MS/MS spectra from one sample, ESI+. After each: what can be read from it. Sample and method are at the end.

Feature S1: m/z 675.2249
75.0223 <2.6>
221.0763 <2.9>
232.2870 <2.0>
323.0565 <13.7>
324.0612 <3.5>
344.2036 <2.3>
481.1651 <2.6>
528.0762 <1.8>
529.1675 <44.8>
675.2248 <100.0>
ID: Best ion formula, uncertain: C31H40NaO15+.
Annotated peaks: m/z 529.1675 C25H30NaO11+ (C6H10O4 lost) | m/z 675.2248 C31H40NaO15+ precursor

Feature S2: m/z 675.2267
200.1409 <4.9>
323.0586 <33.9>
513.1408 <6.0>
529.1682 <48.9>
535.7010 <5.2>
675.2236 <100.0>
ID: Best ion formula, uncertain: C31H40NaO15+. This scan alone may not settle the call.
Annotated peaks: m/z 323.0586 C9H16NaO11+ | m/z 529.1682 C25H30NaO11+ (C6H10O4 lost) | m/z 675.2236 C31H40NaO15+ precursor

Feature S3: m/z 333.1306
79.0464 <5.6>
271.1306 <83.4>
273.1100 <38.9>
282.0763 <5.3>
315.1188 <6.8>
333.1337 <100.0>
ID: Neutral losses: C2H4O2 to 273.1100. Formula candidates: C11H26O9P+ (score 0.76, explains 68%); C16H22NaO6+ (score 0.21, explains 68%). The first would be C11H25O9P as [M+H]+. If C11H26O9P+: assigned ions: 273.1100 C9H22O7P+, 271.1306 C10H24O6P+. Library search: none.

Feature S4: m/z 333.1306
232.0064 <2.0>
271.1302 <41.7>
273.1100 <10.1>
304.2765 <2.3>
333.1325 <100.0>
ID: Likely formula C16H22O6 ([M+Na]+, ion C16H22NaO6+).
Annotated peaks: m/z 271.1302 C15H20NaO3+ (CH2O3 lost) | m/z 273.1100 C14H18NaO4+ (C2H4O2 lost) | m/z 333.1325 C16H22NaO6+ precursor
Possible structures for C16H22O6 [M+Na]+ (probability): COc1cc(C=CCCCCC(O)CC(=O)O)oc(=O)c1C (0.24) | not listed (0.76)

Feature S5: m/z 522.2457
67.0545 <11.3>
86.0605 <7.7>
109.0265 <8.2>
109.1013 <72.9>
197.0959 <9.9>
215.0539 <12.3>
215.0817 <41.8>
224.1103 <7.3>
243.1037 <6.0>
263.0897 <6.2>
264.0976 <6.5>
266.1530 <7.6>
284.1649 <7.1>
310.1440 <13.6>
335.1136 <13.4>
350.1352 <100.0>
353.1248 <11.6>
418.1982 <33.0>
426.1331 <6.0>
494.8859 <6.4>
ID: Fragments with one fitting formula: 109.1013 C8H13+, 67.0545 C5H7+. No confident formula. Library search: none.

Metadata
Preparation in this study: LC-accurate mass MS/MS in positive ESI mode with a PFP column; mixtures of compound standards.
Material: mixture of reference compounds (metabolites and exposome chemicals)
Run type: standard
Method: positive ESI, PFP column
Study: 2022 CASMI Contest - Raw Data
Tags: CASMI Metabolomics
Repository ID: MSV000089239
